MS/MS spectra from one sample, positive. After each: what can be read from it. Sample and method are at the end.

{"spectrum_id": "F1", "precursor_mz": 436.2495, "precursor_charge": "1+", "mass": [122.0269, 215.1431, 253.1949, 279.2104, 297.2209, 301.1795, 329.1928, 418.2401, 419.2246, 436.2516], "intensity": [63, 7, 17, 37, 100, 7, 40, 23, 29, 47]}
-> Tentatively CC(=O)C1C(SCC(N)C(=O)O)CC2C3CC=C4CC(O)CCC4(C)C3CCC21C or a related isomer (C24H37NO4S, [M+H]+). Likely class: Steroids and steroid derivatives. Confidence 0.50. Eluted at 10.3 min.
Possible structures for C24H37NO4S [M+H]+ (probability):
- CC(=O)C1C(SCC(N)C(=O)O)CC2C3CC=C4CC(O)CCC4(C)C3CCC21C (0.37)
- none of these (0.63)
Peak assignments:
- m/z 436.2516 precursor
- m/z 419.2246 C24H35O4S+
- m/z 418.2401 C24H36NO3S+
- m/z 329.1928 C21H29OS+
- m/z 301.1795 C19H25O3+
- m/z 297.2209 C21H29O+
- m/z 279.2104 C21H27+
- m/z 253.1949 C19H25+
- m/z 215.1431 C15H19O+
- m/z 122.0269 C3H8NO2S+

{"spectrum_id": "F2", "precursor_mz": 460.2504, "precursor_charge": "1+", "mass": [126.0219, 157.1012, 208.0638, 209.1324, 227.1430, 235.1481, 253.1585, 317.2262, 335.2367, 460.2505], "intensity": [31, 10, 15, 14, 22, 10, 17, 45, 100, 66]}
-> Ion formula probably C26H38NO4S+. May be an in-source fragment. Confidence 0.53. Eluted at 10.4 min.
Peak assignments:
- m/z 460.2505 precursor
- m/z 335.2367 C24H31O+
- m/z 317.2262 C24H29+
- m/z 253.1585 C18H21O+
- m/z 235.1481 C18H19+
- m/z 227.1430 C16H19O+
- m/z 209.1324 C16H17+
- m/z 208.0638 C7H14NO4S+
- m/z 157.1012 C12H13+
- m/z 126.0219 C2H8NO3S+

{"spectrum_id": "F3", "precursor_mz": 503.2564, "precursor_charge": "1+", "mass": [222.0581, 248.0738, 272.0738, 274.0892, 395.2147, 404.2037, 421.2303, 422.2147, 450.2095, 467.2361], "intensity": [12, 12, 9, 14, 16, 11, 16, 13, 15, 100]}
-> C27H39N2O5S+; most likely C27H38N2O5S as [M+H]+. No structure assigned. Confidence 0.82. Eluted at 10.2 min.
Peak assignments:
- m/z 467.2361 C27H35N2O3S+
- m/z 450.2095 C27H32NO3S+
- m/z 422.2147 C26H32NO2S+
- m/z 421.2303 C26H33N2OS+
- m/z 404.2037 C26H30NOS+
- m/z 395.2147 C24H31N2OS+
- m/z 274.0892 C15H16NO2S+
- m/z 272.0738 C15H14NO2S+
- m/z 248.0738 C13H14NO2S+
- m/z 222.0581 C11H12NO2S+

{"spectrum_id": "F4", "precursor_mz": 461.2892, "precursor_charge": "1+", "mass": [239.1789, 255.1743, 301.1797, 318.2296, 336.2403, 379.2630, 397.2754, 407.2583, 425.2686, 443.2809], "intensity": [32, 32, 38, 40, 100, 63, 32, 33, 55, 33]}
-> Ion formula C27H41O6+; adduct and structure open. Confidence 0.98. Eluted at 10.5 min.
Peak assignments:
- m/z 443.2809 C27H39O5+
- m/z 425.2686 C27H37O4+
- m/z 407.2583 C27H35O3+
- m/z 379.2630 C26H35O2+
- m/z 301.1797 C19H25O3+
- m/z 255.1743 C18H23O+
- m/z 239.1789 C18H23+

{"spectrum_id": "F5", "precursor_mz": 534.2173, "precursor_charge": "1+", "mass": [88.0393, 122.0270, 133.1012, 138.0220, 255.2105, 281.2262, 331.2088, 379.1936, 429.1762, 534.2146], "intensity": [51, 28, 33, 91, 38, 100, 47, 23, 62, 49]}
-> Small ions: 133.1012 C10H13+, 88.0393 C3H6NO2+. Eluted at 10.3 min.

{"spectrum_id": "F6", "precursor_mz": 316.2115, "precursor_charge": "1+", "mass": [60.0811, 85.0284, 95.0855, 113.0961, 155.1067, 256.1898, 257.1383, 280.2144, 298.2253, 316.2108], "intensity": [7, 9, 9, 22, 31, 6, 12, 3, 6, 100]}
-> Probably CAR 9:1;O, C16H29NO5, as [M+H]+. Confidence 0.82. Eluted at 10.5 min.
Peak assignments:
- m/z 316.2108 precursor
- m/z 257.1383 C13H21O5+
- m/z 256.1898 C14H26NO3+
- m/z 155.1067 C9H15O2+
- m/z 113.0961 C7H13O+
- m/z 95.0855 C7H11+
- m/z 85.0284 C4H5O2+
- m/z 60.0811 C3H10N+

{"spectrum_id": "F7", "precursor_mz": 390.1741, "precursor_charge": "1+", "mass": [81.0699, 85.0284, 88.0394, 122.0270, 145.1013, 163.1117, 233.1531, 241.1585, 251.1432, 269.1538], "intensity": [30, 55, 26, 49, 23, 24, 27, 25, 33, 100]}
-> Candidate ion formulas, none certain: C21H28NO4S+ 0.18. Small ions: 163.1117 C11H15O+, 145.1013 C11H13+, 88.0394 C3H6NO2+, 85.0284 C4H5O2+, 81.0699 C6H9+. Eluted at 10.4 min.

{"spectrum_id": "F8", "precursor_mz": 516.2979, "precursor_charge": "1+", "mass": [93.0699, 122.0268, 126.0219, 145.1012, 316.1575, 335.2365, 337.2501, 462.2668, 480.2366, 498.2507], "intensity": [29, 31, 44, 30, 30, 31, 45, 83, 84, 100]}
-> Ion formula C26H46NO7S+; adduct and structure open. Confidence 0.99. Eluted at 10.4 min.
Peak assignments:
- m/z 462.2668 C26H40NO4S+
- m/z 335.2365 C24H31O+
- m/z 316.1575 C15H26NO4S+
- m/z 145.1012 C11H13+
- m/z 126.0219 C2H8NO3S+
- m/z 122.0268 C3H8NO2S+
- m/z 93.0699 C7H9+

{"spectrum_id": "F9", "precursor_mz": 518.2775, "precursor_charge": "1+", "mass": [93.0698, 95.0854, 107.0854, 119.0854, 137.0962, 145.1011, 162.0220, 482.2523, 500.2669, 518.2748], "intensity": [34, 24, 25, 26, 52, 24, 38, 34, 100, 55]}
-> Mass differences fit H2O to 500.2669. Small ions: 145.1011 C11H13+, 137.0962 C9H13O+, 119.0854 C9H11+, 107.0854 C8H11+, 95.0854 C7H11+, 93.0698 C7H9+. Eluted at 10.4 min.

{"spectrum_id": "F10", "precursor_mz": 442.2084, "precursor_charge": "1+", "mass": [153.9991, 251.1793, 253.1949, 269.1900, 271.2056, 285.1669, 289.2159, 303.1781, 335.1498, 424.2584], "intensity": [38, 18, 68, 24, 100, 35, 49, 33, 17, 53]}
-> No confident match or formula. Eluted at 10.5 min.

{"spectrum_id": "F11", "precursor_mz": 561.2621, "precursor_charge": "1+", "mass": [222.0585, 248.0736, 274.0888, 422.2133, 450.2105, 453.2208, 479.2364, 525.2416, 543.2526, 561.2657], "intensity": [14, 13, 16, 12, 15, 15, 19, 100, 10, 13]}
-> Ion formula probably C29H41N2O7S+. Confidence 0.64. Eluted at 10.3 min.
Peak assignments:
- m/z 561.2657 precursor
- m/z 543.2526 C29H39N2O6S+
- m/z 525.2416 C29H37N2O5S+
- m/z 479.2364 C28H35N2O3S+
- m/z 453.2208 C26H33N2O3S+
- m/z 450.2105 C27H32NO3S+
- m/z 422.2133 C26H32NO2S+
- m/z 274.0888 C15H16NO2S+
- m/z 248.0736 C13H14NO2S+
- m/z 222.0585 C11H12NO2S+

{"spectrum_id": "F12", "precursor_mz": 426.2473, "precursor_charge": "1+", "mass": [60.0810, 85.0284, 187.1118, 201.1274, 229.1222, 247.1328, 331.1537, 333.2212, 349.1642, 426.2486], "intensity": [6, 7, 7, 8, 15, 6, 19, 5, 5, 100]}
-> C22H36NO7+; most likely C22H35NO7 as [M+H]+. No structure assigned. Confidence 0.85. Eluted at 10.3 min.
Peak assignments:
- m/z 426.2486 precursor
- m/z 349.1642 C19H25O6+
- m/z 331.1537 C19H23O5+
- m/z 247.1328 C15H19O3+
- m/z 229.1222 C15H17O2+
- m/z 201.1274 C14H17O+
- m/z 187.1118 C13H15O+
- m/z 85.0284 C4H5O2+
- m/z 60.0810 C3H10N+

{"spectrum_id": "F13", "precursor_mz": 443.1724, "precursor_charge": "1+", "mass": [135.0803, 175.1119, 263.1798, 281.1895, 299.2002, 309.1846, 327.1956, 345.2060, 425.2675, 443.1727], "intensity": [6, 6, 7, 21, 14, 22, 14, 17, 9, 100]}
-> C21H31O8S+; most likely C21H30O8S as [M+H]+. No structure assigned. This scan alone may not settle the call. Confidence 0.81. Eluted at 10.3 min.
Possible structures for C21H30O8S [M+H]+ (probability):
- Cortisol 21-sulfate, CC12CCC(=O)C=C1CCC1C2C(O)CC2(C)C1CCC2(O)C(=O)COS(=O)(=O)O (0.20)
- none of these (0.80)
Peak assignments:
- m/z 443.1727 precursor
- m/z 345.2060 C21H29O4+
- m/z 299.2002 C20H27O2+
- m/z 281.1895 C20H25O+
- m/z 263.1798 C20H23+
- m/z 175.1119 C12H15O+
- m/z 135.0803 C9H11O+

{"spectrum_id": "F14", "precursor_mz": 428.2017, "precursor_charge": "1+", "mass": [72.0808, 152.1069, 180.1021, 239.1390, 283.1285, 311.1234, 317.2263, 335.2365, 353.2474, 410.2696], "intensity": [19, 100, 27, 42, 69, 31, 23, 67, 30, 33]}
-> Ion formula probably C19H30N3O8+. Confidence 0.53. Eluted at 10.2 min.
Peak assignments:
- m/z 311.1234 C14H19N2O6+
- m/z 283.1285 C13H19N2O5+
- m/z 239.1390 C12H19N2O3+
- m/z 180.1021 C10H14NO2+
- m/z 152.1069 C9H14NO+
- m/z 72.0808 C4H10N+

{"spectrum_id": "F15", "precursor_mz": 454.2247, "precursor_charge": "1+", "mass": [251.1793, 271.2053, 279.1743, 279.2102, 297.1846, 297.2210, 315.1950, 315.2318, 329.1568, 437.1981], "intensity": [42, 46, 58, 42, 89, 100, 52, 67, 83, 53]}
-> Ion formula probably C23H36NO6S+. Confidence 0.57. Eluted at 10.3 min.
Peak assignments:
- m/z 437.1981 C23H33O6S+
- m/z 329.1568 C20H25O2S+
- m/z 315.2318 C21H31O2+
- m/z 315.1950 C20H27O3+
- m/z 297.2210 C21H29O+
- m/z 297.1846 C20H25O2+
- m/z 279.2102 C21H27+
- m/z 279.1743 C20H23O+
- m/z 271.2053 C19H27O+
- m/z 251.1793 C19H23+

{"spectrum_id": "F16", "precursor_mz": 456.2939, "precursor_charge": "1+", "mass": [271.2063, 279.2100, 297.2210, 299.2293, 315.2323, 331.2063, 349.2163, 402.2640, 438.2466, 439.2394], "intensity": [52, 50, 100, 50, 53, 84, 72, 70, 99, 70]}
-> No annotation. Eluted at 10.3 min.

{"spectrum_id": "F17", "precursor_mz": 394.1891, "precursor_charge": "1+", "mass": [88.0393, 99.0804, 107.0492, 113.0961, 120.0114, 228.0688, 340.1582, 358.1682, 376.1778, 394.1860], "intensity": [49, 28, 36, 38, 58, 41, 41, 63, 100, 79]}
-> Candidate ion formulas, none certain: C17H32NO7S+ 0.60. Top candidate: [M+H]+ of C17H31NO7S. Under C17H32NO7S+: fragments: 376.1778 C17H30NO6S+, 358.1682 C17H28NO5S+, 340.1582 C17H26NO4S+, 120.0114 C3H6NO2S+, 113.0961 C7H13O+, 107.0492 C7H7O+, 99.0804 C6H11O+, 88.0393 C3H6NO2+. Mass differences fit H2O to 376.1778, 2 H2O to 358.1682, 3 H2O to 340.1582. Eluted at 10.3 min.

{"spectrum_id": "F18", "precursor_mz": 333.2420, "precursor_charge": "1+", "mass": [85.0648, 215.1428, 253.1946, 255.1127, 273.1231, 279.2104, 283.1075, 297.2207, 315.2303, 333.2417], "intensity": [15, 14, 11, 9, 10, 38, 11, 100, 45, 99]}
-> Tentatively Alfaxalone, CC(=O)C1CCC2C3CCC4CC(O)CCC4(C)C3C(=O)CC12C or a related isomer (C21H32O3, [M+H]+). Likely class: Steroids and steroid derivatives. Confidence 0.68. Eluted at 10.4 min.
Possible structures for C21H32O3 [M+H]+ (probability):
- Alfaxalone, CC(=O)C1CCC2C3CCC4CC(O)CCC4(C)C3C(=O)CC12C (0.23)
- CC(=O)C1CCC2C3CCC4CC(O)CCC4(C)C3C3OC3C12C (0.07)
- CC(=O)C1CCC2C3CCC4CC(O)CCC4(C)C34OC4CC12C (0.05)
- CC1OC2C(=O)C3C(CCC4CC(O)CCC43C)C3CCC1C23C (0.05)
- CC(=O)C1CCC2C3CCC4CCC(O)CC4(C)C3C(=O)CC12C (0.05)
- none of these (0.55)
Peak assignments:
- m/z 333.2417 precursor
- m/z 297.2207 C21H29O+
- m/z 279.2104 C21H27+
- m/z 253.1946 C19H25+
- m/z 215.1428 C15H19O+
- m/z 85.0648 C5H9O+

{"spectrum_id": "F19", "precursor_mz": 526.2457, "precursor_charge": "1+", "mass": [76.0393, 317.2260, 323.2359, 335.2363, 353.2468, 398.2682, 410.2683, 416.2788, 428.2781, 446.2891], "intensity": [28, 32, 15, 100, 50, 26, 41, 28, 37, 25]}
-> Ion formula probably C26H40NO8S+. Likely class: Steroids and steroid derivatives. Confidence 0.70. Eluted at 10.2 min.
Peak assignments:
- m/z 446.2891 C26H40NO5+
- m/z 428.2781 C26H38NO4+
- m/z 416.2788 C25H38NO4+
- m/z 398.2682 C25H36NO3+
- m/z 353.2468 C24H33O2+
- m/z 335.2363 C24H31O+
- m/z 323.2359 C23H31O+
- m/z 317.2260 C24H29+
- m/z 76.0393 C2H6NO2+

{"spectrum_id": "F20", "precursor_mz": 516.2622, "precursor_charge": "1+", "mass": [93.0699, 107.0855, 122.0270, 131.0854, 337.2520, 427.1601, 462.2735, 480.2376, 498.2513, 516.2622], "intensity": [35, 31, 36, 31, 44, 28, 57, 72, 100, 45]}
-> C25H42NO8S+; most likely C25H41NO8S as [M+H]+. No structure assigned. Confidence 0.78. Eluted at 10.3 min.
Peak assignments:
- m/z 516.2622 precursor
- m/z 498.2513 C25H40NO7S+
- m/z 337.2520 C24H33O+
- m/z 131.0854 C10H11+
- m/z 122.0270 C3H8NO2S+
- m/z 107.0855 C8H11+
- m/z 93.0699 C7H9+

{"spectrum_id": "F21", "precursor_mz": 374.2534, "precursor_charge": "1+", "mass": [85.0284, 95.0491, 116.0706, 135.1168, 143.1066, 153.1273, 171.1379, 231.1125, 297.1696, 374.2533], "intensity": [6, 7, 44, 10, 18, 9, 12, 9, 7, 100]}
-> C19H36NO6+; most likely C19H35NO6 as [M+H]+. No structure assigned. Confidence 0.77. Eluted at 10.4 min.
Peak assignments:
- m/z 374.2533 precursor
- m/z 297.1696 C16H25O5+
- m/z 171.1379 C10H19O2+
- m/z 153.1273 C10H17O+
- m/z 143.1066 C8H15O2+
- m/z 135.1168 C10H15+
- m/z 116.0706 C5H10NO2+
- m/z 95.0491 C6H7O+
- m/z 85.0284 C4H5O2+

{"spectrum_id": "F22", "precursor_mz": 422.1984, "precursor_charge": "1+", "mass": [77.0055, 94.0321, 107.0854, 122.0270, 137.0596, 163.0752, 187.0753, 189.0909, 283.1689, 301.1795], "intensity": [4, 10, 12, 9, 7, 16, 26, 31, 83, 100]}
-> Candidate ion formulas, none certain: C22H32NO5S+ 0.70. Under C22H32NO5S+: main product ions: 301.1795 C19H25O3+, 283.1689 C19H23O2+, 189.0909 C12H13O2+, 187.0753 C12H11O2+, 163.0752 C10H11O2+, 137.0596 C8H9O2+, 122.0270 C3H8NO2S+, 107.0854 C8H11+, 94.0321 C2H8NOS+, 77.0055 C2H5OS+. Eluted at 10.2 min.

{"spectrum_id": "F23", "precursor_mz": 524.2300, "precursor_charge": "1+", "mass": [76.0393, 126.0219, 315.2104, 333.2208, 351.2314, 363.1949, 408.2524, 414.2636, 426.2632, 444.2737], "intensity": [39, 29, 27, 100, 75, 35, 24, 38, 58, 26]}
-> Ion formula probably C26H38NO8S+. Confidence 0.79. Eluted at 10.2 min.
Peak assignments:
- m/z 444.2737 C26H38NO5+
- m/z 426.2632 C26H36NO4+
- m/z 414.2636 C25H36NO4+
- m/z 363.1949 C24H27O3+
- m/z 351.2314 C24H31O2+
- m/z 333.2208 C24H29O+
- m/z 315.2104 C24H27+
- m/z 126.0219 C2H8NO3S+
- m/z 76.0393 C2H6NO2+

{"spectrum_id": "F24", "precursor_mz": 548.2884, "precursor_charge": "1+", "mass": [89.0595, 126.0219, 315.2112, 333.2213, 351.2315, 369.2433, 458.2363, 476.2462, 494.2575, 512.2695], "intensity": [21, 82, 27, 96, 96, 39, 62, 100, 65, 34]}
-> C26H46NO9S+; most likely C26H45NO9S as [M+H]+. No structure assigned. Confidence 0.85. Eluted at 10.3 min.
Peak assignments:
- m/z 512.2695 C26H42NO7S+
- m/z 494.2575 C26H40NO6S+
- m/z 476.2462 C26H38NO5S+
- m/z 458.2363 C26H36NO4S+
- m/z 369.2433 C24H33O3+
- m/z 351.2315 C24H31O2+
- m/z 333.2213 C24H29O+
- m/z 126.0219 C2H8NO3S+
- m/z 89.0595 C4H9O2+

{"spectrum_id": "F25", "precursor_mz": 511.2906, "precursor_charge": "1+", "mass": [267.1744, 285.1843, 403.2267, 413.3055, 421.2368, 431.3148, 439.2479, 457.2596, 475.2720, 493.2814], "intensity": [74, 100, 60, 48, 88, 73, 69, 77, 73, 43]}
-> Candidate ion formulas, none certain: C28H39N4O5+ 0.25. Mass differences fit H2O to 493.2814, 3 H2O to 457.2596. Eluted at 10.2 min.

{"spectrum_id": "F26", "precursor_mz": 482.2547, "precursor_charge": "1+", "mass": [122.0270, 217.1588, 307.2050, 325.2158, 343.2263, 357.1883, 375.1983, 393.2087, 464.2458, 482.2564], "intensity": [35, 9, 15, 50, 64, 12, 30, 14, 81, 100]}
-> Candidate ion formulas, none certain: C25H40NO6S+ 0.62. Under C25H40NO6S+: fragment formulas: 464.2458 C25H38NO5S+, 393.2087 C22H33O4S+, 375.1983 C22H31O3S+, 357.1883 C22H29O2S+, 343.2263 C22H31O3+, 325.2158 C22H29O2+, 307.2050 C22H27O+, 217.1588 C15H21O+, 122.0270 C3H8NO2S+. Mass differences fit H2O to 464.2458. Eluted at 10.4 min.

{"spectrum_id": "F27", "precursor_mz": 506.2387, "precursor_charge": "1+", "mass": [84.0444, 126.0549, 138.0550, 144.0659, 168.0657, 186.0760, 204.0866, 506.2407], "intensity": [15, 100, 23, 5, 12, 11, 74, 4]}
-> Ion formula probably C26H36NO9+. Confidence 0.89. Eluted at 10.4 min.
Peak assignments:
- m/z 506.2407 precursor
- m/z 204.0866 C8H14NO5+
- m/z 186.0760 C8H12NO4+
- m/z 168.0657 C8H10NO3+
- m/z 144.0659 C6H10NO3+
- m/z 138.0550 C7H8NO2+
- m/z 126.0549 C6H8NO2+
- m/z 84.0444 C4H6NO+

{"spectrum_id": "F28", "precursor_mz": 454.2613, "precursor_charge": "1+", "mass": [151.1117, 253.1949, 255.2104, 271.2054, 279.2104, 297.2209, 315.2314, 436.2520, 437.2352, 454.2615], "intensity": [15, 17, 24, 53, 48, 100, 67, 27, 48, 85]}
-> C24H40NO5S+; most likely C24H39NO5S as [M+H]+. No structure assigned. Confidence 0.74. Eluted at 10.3 min.
Peak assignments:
- m/z 454.2615 precursor
- m/z 437.2352 C24H37O5S+
- m/z 436.2520 C24H38NO4S+
- m/z 315.2314 C21H31O2+
- m/z 297.2209 C21H29O+
- m/z 279.2104 C21H27+
- m/z 271.2054 C19H27O+
- m/z 255.2104 C19H27+
- m/z 253.1949 C19H25+
- m/z 151.1117 C10H15O+

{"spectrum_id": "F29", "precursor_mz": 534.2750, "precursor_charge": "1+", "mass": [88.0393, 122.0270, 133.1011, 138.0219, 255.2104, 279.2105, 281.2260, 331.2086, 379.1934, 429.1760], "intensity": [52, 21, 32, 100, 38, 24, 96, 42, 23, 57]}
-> Small ions: 133.1011 C10H13+, 88.0393 C3H6NO2+. Eluted at 10.3 min.

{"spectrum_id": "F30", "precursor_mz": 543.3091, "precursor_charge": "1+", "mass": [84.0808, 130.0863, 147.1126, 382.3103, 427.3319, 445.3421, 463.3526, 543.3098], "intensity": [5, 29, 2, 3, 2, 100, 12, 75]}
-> Candidate ion formulas, none certain: C27H47N2O7S+ 0.84. Under C27H47N2O7S+: fragments: 463.3526 C27H47N2O4+, 445.3421 C27H45N2O3+, 130.0863 C6H12NO2+, 84.0808 C5H10N+. Mass differences fit SO3 to 463.3526. Eluted at 10.3 min.

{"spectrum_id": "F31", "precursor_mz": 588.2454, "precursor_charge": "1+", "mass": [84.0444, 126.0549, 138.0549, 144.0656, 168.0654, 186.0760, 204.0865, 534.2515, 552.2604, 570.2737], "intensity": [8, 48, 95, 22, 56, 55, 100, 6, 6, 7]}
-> Candidate ion formulas, none certain: C27H42NO11S+ 0.25. Small ions: 168.0654 C8H10NO3+, 144.0656 C6H10NO3+, 138.0549 C7H8NO2+, 126.0549 C6H8NO2+, 84.0444 C4H6NO+. Eluted at 10.2 min.

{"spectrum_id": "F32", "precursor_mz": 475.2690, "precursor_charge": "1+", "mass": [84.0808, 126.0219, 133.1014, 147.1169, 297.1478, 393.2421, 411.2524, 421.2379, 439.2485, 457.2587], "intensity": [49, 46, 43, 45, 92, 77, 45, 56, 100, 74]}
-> Candidate ion formulas, none certain: C28H35N4O3+ 0.25. Mass differences fit H2O to 457.2587, 2 H2O to 439.2485, 3 H2O to 421.2379, CH2O2 + H2O to 411.2524. Small ions: 147.1169 C11H15+, 133.1014 C10H13+, 84.0808 C5H10N+. Possible markers: 84.0808 (lysine or pipecolate immonium). Eluted at 10.5 min.

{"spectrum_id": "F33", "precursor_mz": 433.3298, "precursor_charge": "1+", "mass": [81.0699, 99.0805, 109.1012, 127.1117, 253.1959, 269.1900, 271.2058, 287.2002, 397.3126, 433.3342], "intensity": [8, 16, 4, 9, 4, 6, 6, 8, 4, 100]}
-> Candidate ion formulas, none certain: C27H45O4+ 0.45. Small ions: 127.1117 C8H15O+, 109.1012 C8H13+, 99.0805 C6H11O+, 81.0699 C6H9+. Eluted at 10.4 min.

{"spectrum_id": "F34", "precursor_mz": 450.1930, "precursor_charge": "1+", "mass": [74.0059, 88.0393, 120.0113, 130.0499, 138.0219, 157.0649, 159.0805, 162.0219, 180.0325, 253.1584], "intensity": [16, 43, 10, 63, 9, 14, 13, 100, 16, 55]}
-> C23H32NO6S+; most likely C23H31NO6S as [M+H]+. No structure assigned. Confidence 0.88. Eluted at 10.2 min.
Peak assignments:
- m/z 253.1584 C18H21O+
- m/z 180.0325 C5H10NO4S+
- m/z 162.0219 C5H8NO3S+
- m/z 159.0805 C11H11O+
- m/z 157.0649 C11H9O+
- m/z 138.0219 C3H8NO3S+
- m/z 130.0499 C5H8NO3+
- m/z 120.0113 C3H6NO2S+
- m/z 88.0393 C3H6NO2+
- m/z 74.0059 C2H4NS+

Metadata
Species: Homo sapiens
Sample metadata: material: meconium; method: LC-MS/MS positive, data-dependent MS2 setting IE0
Study: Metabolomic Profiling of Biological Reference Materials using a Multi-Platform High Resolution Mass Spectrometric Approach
